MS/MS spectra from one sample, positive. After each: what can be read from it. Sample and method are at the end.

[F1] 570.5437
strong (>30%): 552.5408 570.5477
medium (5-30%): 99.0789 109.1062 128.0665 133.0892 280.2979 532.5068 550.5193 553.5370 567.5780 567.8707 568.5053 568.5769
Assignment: The ion is C35H72NO4+. A better scan would help confirm this. Elutes at 9.6 min.

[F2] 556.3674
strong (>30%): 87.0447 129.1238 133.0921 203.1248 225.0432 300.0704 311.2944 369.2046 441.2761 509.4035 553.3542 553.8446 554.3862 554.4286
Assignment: Fragments with one fitting formula: 87.0447 C4H7O2+. Elutes at 9.7 min.

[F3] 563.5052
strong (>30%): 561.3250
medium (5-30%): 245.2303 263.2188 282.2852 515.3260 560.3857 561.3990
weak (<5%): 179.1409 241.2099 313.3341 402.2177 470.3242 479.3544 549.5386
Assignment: Tentative composition C36H67O4+. A better scan would help confirm this. Some main peaks are unassigned, so the spectrum may be mixed. Elutes at 10.3 min.

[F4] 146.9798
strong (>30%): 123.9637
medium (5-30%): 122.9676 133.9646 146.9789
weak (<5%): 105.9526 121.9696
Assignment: Likely inorganic or metal-containing ion. (p = 0.80). Elutes at 10.3 min.

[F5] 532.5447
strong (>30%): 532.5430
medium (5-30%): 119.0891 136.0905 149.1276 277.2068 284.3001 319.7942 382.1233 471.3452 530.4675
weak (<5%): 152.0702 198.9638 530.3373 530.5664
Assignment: Tentative composition C36H70NO+. A better scan would help confirm this. Elutes at 9.6 min.

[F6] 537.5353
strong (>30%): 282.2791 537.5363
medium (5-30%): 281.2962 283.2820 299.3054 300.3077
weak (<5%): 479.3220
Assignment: C34H69N2O2+; most likely C34H68N2O2 as [M+H]+. No structure assigned. A better scan would help confirm this. (p = 0.93). Elutes at 10.4 min.
Assigned peaks: 281.2962: C18H37N2+ | 282.2791: C18H36NO+ | 299.3054: C18H39N2O+ | 537.5363: precursor
Candidates for C34H68N2O2 [M+H]+, with the chance of each: 0.45 N-[2-(hexadecanoylamino)ethyl]hexadecanamide, CCCCCCCCCCCCCCCC(=O)NCCNC(=O)CCCCCCCCCCCCCCC | 0.55 not listed

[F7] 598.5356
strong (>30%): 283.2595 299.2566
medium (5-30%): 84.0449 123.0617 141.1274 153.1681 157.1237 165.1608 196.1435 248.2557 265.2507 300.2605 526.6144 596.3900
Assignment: Fragments with one fitting formula: 141.1274 C9H17O+, 84.0449 C4H6NO+. Elutes at 9.6 min.

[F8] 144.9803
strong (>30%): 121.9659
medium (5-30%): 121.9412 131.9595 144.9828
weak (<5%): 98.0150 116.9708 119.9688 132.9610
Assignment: Likely inorganic or metal-containing ion. (p = 0.80). Elutes at 10.0 min.

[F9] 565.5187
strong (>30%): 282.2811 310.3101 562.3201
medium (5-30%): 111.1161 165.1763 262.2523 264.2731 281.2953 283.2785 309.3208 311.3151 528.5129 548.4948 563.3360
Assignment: The ion is C36H69O4+. A better scan would help confirm this. Some main peaks are unassigned, so the spectrum may be mixed. Elutes at 9.6 min.

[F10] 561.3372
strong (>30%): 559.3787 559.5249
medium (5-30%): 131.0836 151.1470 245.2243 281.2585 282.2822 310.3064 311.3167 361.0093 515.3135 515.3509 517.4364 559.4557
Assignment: Fragments with one fitting formula: 151.1470 C11H19+. Elutes at 10.4 min.

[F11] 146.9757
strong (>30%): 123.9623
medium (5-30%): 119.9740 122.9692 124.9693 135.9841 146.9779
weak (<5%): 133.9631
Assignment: Likely inorganic or metal-containing ion. A better scan would help confirm this. (p = 0.70). Elutes at 10.1 min.

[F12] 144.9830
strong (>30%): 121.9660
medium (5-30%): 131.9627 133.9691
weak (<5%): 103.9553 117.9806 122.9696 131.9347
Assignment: Likely inorganic or metal-containing ion. (p = 0.80). Elutes at 9.9 min.

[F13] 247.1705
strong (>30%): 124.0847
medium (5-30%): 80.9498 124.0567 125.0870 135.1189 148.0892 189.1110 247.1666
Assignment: Tentative composition C16H23O2+. A better scan would help confirm this. Some main peaks are unassigned, so the spectrum may be mixed. Elutes at 9.6 min.

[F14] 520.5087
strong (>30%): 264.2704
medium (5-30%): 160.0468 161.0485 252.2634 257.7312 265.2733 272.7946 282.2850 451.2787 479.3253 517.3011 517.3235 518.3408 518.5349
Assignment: Tentative composition C34H66NO2+. Some main peaks are unassigned, so the spectrum may be mixed. Elutes at 9.9 min.

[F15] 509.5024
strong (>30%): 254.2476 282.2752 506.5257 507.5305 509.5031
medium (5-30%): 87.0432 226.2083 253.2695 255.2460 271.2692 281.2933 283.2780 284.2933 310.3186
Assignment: Tentative composition C32H65N2O2+. A better scan would help confirm this. Some main peaks are unassigned, so the spectrum may be mixed. Elutes at 9.7 min.

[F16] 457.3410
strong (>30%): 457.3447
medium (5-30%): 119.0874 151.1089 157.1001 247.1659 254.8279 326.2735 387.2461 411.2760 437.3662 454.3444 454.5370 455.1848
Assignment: Tentative composition C28H45N2O3+. A better scan would help confirm this. Elutes at 9.8 min.

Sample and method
Sample origin: Homo sapiens
Instrument: maXis
Study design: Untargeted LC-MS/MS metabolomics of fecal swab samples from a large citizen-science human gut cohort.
Material: feces
Extract: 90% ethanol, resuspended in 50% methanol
Project: AmericanGut3K dataset
